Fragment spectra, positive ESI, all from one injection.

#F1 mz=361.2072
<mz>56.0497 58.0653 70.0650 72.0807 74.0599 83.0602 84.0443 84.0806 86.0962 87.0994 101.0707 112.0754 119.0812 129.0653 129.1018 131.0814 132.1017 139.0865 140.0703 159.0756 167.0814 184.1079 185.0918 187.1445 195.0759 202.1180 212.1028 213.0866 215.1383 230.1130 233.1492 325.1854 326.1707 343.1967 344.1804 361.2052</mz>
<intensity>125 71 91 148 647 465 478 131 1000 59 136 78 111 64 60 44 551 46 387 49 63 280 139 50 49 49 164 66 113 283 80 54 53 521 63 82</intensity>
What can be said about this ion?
[M+H]+ of C15H28N4O6; a weak lead is Gln-Thr-Leu, CC(C)CC(NC(=O)C(NC(=O)C(N)CCC(N)=O)C(C)O)C(=O)O or something close to it. Elutes at 1.2 min.
Peak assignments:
m/z 56.0497 C3H6N+
m/z 58.0653 C3H8N+
m/z 70.0650 C4H8N+
m/z 72.0807 C4H10N+
m/z 74.0599 C3H8NO+
m/z 83.0602 C4H7N2+
m/z 84.0443 C4H6NO+
m/z 84.0806 C5H10N+
m/z 86.0962 C5H12N+
m/z 101.0707 C4H9N2O+
m/z 112.0754 C6H10NO+
m/z 119.0812 C4H11N2O2+
m/z 129.0653 C5H9N2O2+
m/z 129.1018 C6H13N2O+
m/z 131.0814 C5H11N2O2+
m/z 132.1017 C6H14NO2+
m/z 139.0865 C7H11N2O+
m/z 140.0703 C7H10NO2+
m/z 159.0756 C6H11N2O3+
m/z 167.0814 C8H11N2O2+
m/z 184.1079 C8H14N3O2+
m/z 185.0918 C8H13N2O3+
m/z 187.1445 C9H19N2O2+
m/z 195.0759 C9H11N2O3+
m/z 202.1180 C8H16N3O3+
m/z 212.1028 C9H14N3O3+
m/z 213.0866 C9H13N2O4+
m/z 215.1383 C10H19N2O3+
m/z 230.1130 C9H16N3O4+
m/z 233.1492 C10H21N2O4+
m/z 325.1854 C15H25N4O4+ (loss of 2 H2O)
m/z 326.1707 C15H24N3O5+ (loss of H2O + NH3)
m/z 343.1967 C15H27N4O5+ (loss of H2O)
m/z 344.1804 C15H26N3O6+ (loss of NH3)
m/z 361.2052 precursor
Ranked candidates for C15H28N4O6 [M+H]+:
Gln-Thr-Leu, CC(C)CC(NC(=O)C(NC(=O)C(N)CCC(N)=O)C(C)O)C(=O)O: 0.30
Gln-Thr-Ile, CCC(C)C(NC(=O)C(NC(=O)C(N)CCC(N)=O)C(C)O)C(=O)O: 0.11
something else: 0.59

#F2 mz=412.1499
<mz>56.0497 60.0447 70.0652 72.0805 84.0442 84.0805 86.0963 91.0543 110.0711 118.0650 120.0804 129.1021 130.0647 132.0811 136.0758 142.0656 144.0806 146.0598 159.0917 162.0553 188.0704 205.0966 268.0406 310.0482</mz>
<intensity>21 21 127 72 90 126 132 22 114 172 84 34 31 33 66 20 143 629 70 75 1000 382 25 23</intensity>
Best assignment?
Ion C21H22N3O6+, likely [M+H]+ of C21H21N3O6; structure open. Class: Carboxylic acids and derivatives. Elutes at 1.2 min.
Peak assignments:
m/z 70.0652 C4H8N+
m/z 72.0805 C4H10N+
m/z 84.0442 C4H6NO+
m/z 84.0805 C5H10N+
m/z 86.0963 C5H12N+
m/z 110.0711 C5H8N3+
m/z 118.0650 C8H8N+
m/z 120.0804 C8H10N+
m/z 136.0758 C8H10NO+
m/z 144.0806 C10H10N+
m/z 146.0598 C9H8NO+
m/z 159.0917 C10H11N2+
m/z 162.0553 C9H8NO2+
m/z 188.0704 C11H10NO2+
m/z 205.0966 C11H13N2O2+
Ranked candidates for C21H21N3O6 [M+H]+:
O=C(NC(Cc1ccc(O)cc1)C(=O)O)NC(Cc1c[nH]c2ccccc12)C(=O)O (in silico): 0.14
CC1(C(=O)O)CC(=CC=NC(Cc2c[nH]c3ccccc23)C(=O)O)C=C(C(=O)O)N1: 0.03
something else: 0.83

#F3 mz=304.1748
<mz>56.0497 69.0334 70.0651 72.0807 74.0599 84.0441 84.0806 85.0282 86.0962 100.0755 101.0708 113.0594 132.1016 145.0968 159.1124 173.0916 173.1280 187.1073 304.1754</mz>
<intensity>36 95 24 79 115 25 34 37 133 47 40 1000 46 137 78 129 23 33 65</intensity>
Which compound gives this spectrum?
Tentatively C=C(C)C(=O)OCCOCCOCCOC(=O)C(=C)C (C14H22O6, [M+NH4]+). Elutes at 1.2 min.
Peak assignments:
m/z 69.0334 C4H5O+
m/z 113.0594 C6H9O2+
m/z 304.1754 precursor
Ranked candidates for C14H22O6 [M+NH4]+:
C=C(C)C(=O)OCCOCCOCCOC(=O)C(=C)C: 0.70
something else: 0.30

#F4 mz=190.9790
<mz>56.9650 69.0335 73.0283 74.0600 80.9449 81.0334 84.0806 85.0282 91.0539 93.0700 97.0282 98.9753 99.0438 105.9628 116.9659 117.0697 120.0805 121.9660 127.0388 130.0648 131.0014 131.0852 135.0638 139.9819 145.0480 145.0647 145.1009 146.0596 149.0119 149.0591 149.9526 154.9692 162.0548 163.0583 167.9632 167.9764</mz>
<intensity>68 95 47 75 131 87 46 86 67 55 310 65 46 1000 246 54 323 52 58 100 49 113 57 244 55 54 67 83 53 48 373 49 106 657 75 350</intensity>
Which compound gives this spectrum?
Likely inorganic or metal-containing ion. A better scan would help confirm this. Elutes at 1.2 min.

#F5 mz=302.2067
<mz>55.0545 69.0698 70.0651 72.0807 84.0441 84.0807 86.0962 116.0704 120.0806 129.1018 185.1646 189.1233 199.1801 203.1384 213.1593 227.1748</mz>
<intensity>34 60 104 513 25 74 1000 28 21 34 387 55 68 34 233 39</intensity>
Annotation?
[M+H]+ of C14H27N3O4; a weak lead is Ile-Val-Ala, CCC(C)C(N)C(=O)NC(C(=O)NC(C)C(=O)O)C(C)C or something close to it. Class: Polypeptides. Elutes at 1.2 min.
Peak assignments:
m/z 69.0698 C5H9+
m/z 70.0651 C4H8N+
m/z 72.0807 C4H10N+
m/z 84.0807 C5H10N+
m/z 86.0962 C5H12N+
m/z 185.1646 C10H21N2O+
m/z 189.1233 C8H17N2O3+
m/z 199.1801 C11H23N2O+
m/z 213.1593 C11H21N2O2+ (loss of C3H7NO2)
Ranked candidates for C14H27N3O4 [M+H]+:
Ile-Val-Ala, CCC(C)C(N)C(=O)NC(C(=O)NC(C)C(=O)O)C(C)C: 0.24
Val-Ile-Ala, CCC(C)C(NC(=O)C(N)C(C)C)C(=O)NC(C)C(=O)O: 0.04
Leu-Val-Ala, CC(C)CC(N)C(=O)NC(C(=O)NC(C)C(=O)O)C(C)C: 0.03
something else: 0.69

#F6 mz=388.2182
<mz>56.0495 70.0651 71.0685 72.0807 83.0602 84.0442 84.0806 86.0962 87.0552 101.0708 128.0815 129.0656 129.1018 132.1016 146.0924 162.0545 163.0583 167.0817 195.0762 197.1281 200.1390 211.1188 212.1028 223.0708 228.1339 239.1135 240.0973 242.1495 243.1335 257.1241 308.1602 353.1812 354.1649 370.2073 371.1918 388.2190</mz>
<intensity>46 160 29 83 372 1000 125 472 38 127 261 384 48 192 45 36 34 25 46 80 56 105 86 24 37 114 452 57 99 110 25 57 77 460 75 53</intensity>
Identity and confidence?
[M+H]+ of C16H29N5O6; a weak lead is Gln-Gln-Ile, CCC(C)C(NC(=O)C(CCC(N)=O)NC(=O)C(N)CCC(N)=O)C(=O)O or something close to it. Elutes at 1.2 min.
Peak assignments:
m/z 56.0495 C3H6N+
m/z 70.0651 C4H8N+
m/z 72.0807 C4H10N+
m/z 83.0602 C4H7N2+
m/z 84.0442 C4H6NO+
m/z 84.0806 C5H10N+
m/z 86.0962 C5H12N+
m/z 101.0708 C4H9N2O+
m/z 128.0815 C5H10N3O+
m/z 129.0656 C5H9N2O2+
m/z 129.1018 C6H13N2O+
m/z 132.1016 C6H14NO2+
m/z 146.0924 C5H12N3O2+
m/z 195.0762 C9H11N2O3+
m/z 197.1281 C10H17N2O2+
m/z 200.1390 C9H18N3O2+
m/z 211.1188 C9H15N4O2+
m/z 212.1028 C9H14N3O3+
m/z 239.1135 C10H15N4O3+
m/z 240.0973 C10H14N3O4+
m/z 242.1495 C11H20N3O3+
m/z 243.1335 C11H19N2O4+
m/z 257.1241 C10H17N4O4+
m/z 353.1812 C16H25N4O5+ (loss of H2O + NH3)
m/z 370.2073 C16H28N5O5+ (loss of H2O)
m/z 371.1918 C16H27N4O6+ (loss of NH3)
m/z 388.2190 precursor
Ranked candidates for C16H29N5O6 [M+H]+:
Gln-Gln-Leu, CC(C)CC(NC(=O)C(CCC(N)=O)NC(=O)C(N)CCC(N)=O)C(=O)O: 0.28
Gln-Gln-Ile, CCC(C)C(NC(=O)C(CCC(N)=O)NC(=O)C(N)CCC(N)=O)C(=O)O: 0.15
something else: 0.57

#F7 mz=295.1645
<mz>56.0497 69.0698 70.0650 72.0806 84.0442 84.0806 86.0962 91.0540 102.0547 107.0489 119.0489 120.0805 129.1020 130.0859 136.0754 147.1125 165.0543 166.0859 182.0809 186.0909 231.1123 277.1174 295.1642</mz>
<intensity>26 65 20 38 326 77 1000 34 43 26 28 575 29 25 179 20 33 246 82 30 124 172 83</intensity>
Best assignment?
[M+H]+ of C15H22N2O4; a weak lead is H-Leu-Tyr-OH, CC(C)CC(N)C(=O)NC(Cc1ccc(O)cc1)C(=O)O or something close to it. Class: Carboxylic acids and derivatives. Elutes at 1.2 min.
Peak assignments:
m/z 69.0698 C5H9+
m/z 84.0442 C4H6NO+
m/z 84.0806 C5H10N+
m/z 86.0962 C5H12N+
m/z 102.0547 C4H8NO2+
m/z 120.0805 C8H10N+
m/z 136.0754 C8H10NO+
m/z 166.0859 C9H12NO2+
m/z 182.0809 C9H12NO3+
m/z 231.1123 C13H15N2O2+ (loss of C2H8O2)
m/z 295.1642 precursor
Ranked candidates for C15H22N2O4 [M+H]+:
H-Leu-Tyr-OH, CC(C)CC(N)C(=O)NC(Cc1ccc(O)cc1)C(=O)O: 0.55
Ile-Tyr, CCC(C)C(N)C(=O)NC(Cc1ccc(O)cc1)C(=O)O: 0.11
something else: 0.34

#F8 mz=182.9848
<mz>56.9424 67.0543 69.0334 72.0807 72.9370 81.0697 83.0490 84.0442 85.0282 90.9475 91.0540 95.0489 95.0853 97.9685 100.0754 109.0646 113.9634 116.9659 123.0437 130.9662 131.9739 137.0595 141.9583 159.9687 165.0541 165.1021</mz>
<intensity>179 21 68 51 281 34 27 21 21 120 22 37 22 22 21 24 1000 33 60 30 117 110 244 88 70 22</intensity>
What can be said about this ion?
Likely inorganic or metal-containing ion. Elutes at 1.2 min.

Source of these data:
Organism or sample type: Mus musculus
Acquired on: Q Exactive
Preparation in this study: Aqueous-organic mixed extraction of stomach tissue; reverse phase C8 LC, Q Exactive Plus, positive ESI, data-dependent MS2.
Material: stomach tissue
Method: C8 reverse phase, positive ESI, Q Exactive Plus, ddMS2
Data set: Mice GIMap Stomach Positive
